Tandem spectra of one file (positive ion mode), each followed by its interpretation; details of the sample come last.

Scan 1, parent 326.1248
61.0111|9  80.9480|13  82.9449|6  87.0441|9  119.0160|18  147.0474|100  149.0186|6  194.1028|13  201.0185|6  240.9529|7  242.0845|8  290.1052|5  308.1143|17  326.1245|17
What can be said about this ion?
Ion C12H24NO7S+, likely [M+H]+ of C12H23NO7S; structure open. Confidence 0.83. It comes off at 25 s.
Assigned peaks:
  61.0111 = C2H5S+
  87.0441 = C4H7O2+
  119.0160 = C4H7O2S+
  147.0474 = C6H11O2S+
  194.1028 = C7H16NO5+
  242.0845 = C11H16NO3S+ (CH8O4 lost)
  290.1052 = C12H20NO5S+ (2 H2O lost)
  326.1245 = C12H24NO7S+ (precursor)

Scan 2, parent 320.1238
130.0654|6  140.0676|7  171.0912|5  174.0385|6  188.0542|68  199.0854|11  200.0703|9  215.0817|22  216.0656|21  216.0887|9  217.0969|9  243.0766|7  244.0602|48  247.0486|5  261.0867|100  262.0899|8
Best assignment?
Tentative composition C15H18N3O5+. Confidence 0.79. It comes off at 26 s.
Assigned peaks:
  130.0654 = C9H8N+
  171.0912 = C11H11N2+
  200.0703 = C12H10NO2+
  215.0817 = C12H11N2O2+
  216.0656 = C12H10NO3+
  217.0969 = C12H13N2O2+
  243.0766 = C13H11N2O3+ (C2H7NO2 lost)
  244.0602 = C13H10NO4+ (C2H8N2O lost)
  261.0867 = C13H13N2O4+ (C2H5NO lost)

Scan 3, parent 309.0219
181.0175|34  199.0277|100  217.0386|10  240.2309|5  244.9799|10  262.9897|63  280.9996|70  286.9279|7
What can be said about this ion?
Probably not a sample metabolite as such: calcium adduct ion, CaC11H13N2O4S+. Confidence 0.67. It comes off at 125 s.

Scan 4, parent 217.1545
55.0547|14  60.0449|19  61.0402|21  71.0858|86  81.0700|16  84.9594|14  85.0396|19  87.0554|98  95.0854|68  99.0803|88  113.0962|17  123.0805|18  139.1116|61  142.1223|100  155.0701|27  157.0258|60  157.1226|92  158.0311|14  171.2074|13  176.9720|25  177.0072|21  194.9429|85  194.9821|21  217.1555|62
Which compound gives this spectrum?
Ion C10H21N2O3+, likely [M+H]+ of C10H20N2O3; structure open. Confidence 0.87. It comes off at 176 s.
Assigned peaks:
  55.0547 = C4H7+
  60.0449 = C2H6NO+
  71.0858 = C5H11+
  81.0700 = C6H9+
  85.0396 = C3H5N2O+
  87.0554 = C3H7N2O+
  95.0854 = C7H11+
  99.0803 = C6H11O+
  113.0962 = C7H13O+
  123.0805 = C8H11O+ (C2H10N2O2 lost)
  139.1116 = C9H15O+ (CH6N2O2 lost)
  142.1223 = C8H16NO+ (C2H5NO2 lost)
  157.1226 = C9H17O2+ (CH4N2O lost)
  217.1555 = C10H21N2O3+ (precursor)

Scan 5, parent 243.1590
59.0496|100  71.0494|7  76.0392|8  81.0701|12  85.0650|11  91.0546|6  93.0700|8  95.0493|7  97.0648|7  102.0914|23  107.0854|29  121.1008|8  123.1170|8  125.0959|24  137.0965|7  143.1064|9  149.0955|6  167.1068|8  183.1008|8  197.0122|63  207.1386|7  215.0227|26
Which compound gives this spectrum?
Tentative composition C13H23O4+. Confidence 0.78. It comes off at 177 s.
Assigned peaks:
  59.0496 = C3H7O+
  71.0494 = C4H7O+
  81.0701 = C6H9+
  85.0650 = C5H9O+
  91.0546 = C7H7+
  93.0700 = C7H9+
  95.0493 = C6H7O+
  97.0648 = C6H9O+
  107.0854 = C8H11+
  121.1008 = C9H13+
  123.1170 = C9H15+
  125.0959 = C8H13O+
  137.0965 = C9H13O+
  143.1064 = C8H15O2+
  149.0955 = C10H13O+ (C3H10O3 lost)
  167.1068 = C10H15O2+ (C3H8O2 lost)
  183.1008 = C10H15O3+ (C3H8O lost)
  207.1386 = C13H19O2+ (2 H2O lost)

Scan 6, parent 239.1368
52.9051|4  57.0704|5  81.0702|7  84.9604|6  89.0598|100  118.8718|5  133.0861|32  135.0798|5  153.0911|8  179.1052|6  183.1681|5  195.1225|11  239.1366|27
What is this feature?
Ion C10H20N2NaO3+, likely [M+Na]+ of C10H20N2O3; structure open. This ion alone may not settle the call. Confidence 0.86. It comes off at 177 s.
Assigned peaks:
  57.0704 = C4H9+
  81.0702 = C6H9+
  89.0598 = C4H9O2+
  133.0861 = C6H13O3+
  135.0798 = C9H11O+
  153.0911 = C9H13O2+ (CH7N2NaO lost)
  179.1052 = C9H16NaO2+ (CH4N2O lost)
  239.1366 = C10H20N2NaO3+ (precursor)

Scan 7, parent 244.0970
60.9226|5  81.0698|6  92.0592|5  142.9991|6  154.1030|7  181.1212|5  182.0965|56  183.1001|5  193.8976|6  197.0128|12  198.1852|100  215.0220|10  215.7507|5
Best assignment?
Composition C14H14NO3+; not identified further. A better scan would help confirm this. Much of the strong signal is not assigned to this ion. It comes off at 196 s.

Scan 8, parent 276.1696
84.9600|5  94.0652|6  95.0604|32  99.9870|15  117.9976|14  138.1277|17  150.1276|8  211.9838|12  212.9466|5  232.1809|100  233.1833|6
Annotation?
Composition C15H22N3O2+; not identified further. A better scan would help confirm this. Confidence 0.91. It comes off at 207 s.
Assigned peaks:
  94.0652 = C6H8N+
  95.0604 = C5H7N2+
  138.1277 = C9H16N+
  150.1276 = C10H16N+
  232.1809 = C14H22N3+ (CO2 lost)
Candidates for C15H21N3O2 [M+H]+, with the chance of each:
  CCCCCc1cccn1C(Cc1cnc[nH]1)C(=O)O (in silico): 10%
  other: 90%
